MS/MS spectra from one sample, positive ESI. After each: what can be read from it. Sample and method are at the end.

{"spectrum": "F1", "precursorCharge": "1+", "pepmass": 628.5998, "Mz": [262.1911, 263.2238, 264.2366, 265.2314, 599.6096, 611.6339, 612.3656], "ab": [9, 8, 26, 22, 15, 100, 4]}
Ion formula C42H78NO2+; adduct and structure open. This scan alone may not settle the call. Some main peaks are unassigned, so the spectrum may be mixed. RT = 3728 s

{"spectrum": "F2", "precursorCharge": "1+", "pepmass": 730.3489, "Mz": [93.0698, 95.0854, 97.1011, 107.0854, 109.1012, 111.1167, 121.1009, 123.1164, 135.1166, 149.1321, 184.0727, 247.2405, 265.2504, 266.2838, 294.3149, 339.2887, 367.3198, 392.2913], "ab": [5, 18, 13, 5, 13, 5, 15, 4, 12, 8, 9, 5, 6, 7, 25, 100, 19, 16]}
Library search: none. No confident formula. By mass alone: 149.1321 C11H17+, 135.1166 C10H15+, 121.1009 C9H13+, 111.1167 C8H15+, 109.1012 C8H13+, 97.1011 C7H13+, 95.0854 C7H11+. RT = 3719 s

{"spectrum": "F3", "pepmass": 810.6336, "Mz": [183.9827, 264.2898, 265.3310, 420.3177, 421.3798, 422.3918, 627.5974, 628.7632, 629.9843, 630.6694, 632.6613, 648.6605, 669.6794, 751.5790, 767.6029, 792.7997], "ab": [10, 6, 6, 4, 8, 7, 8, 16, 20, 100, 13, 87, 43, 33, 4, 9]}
Ion formula probably C47H89NO7P+. This scan alone may not settle the call. RT = 3741 s

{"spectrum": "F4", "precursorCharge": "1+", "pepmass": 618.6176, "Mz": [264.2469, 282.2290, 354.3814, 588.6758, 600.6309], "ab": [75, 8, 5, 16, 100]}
Likely inorganic or metal-containing ion. RT = 3746 s

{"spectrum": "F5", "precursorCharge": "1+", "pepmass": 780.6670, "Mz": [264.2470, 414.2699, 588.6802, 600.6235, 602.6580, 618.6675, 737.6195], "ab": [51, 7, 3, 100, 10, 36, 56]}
Ion formula C47H90NO7+; adduct and structure open. This scan alone may not settle the call. RT = 3739 s

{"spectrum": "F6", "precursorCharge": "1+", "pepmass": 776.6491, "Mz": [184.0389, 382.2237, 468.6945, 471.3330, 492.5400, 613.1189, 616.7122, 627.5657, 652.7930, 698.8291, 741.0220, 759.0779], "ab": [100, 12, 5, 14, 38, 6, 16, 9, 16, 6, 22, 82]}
Ion formula probably C44H91NO7P+. This scan alone may not settle the call. RT = 3720 s

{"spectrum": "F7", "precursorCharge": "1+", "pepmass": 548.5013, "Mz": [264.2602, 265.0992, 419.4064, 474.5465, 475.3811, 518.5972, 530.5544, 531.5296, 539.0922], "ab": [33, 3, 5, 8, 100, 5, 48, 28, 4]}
Ion formula probably C35H66NO3+. This scan alone may not settle the call. Some main peaks are unassigned, so the spectrum may be mixed. RT = 3719 s

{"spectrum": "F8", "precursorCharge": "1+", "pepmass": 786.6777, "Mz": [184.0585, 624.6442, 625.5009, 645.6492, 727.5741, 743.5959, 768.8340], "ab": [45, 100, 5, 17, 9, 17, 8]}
Tentatively the lipid HexCer 40:0;O2 (C46H91NO8, [M+H]+). This scan alone may not settle the call. RT = 3730 s.
Peak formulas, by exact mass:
- 624.6442: C44H82N+

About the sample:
Organism: Mus musculus
Acquired on: LTQ Orbitrap Velos
Material: brain cortex
Strain: C57BL/6J
Extract: MPLEx chloroform/methanol, lipid phase
Treatment: West Nile virus E218A mutant
Time: 4 days
Method: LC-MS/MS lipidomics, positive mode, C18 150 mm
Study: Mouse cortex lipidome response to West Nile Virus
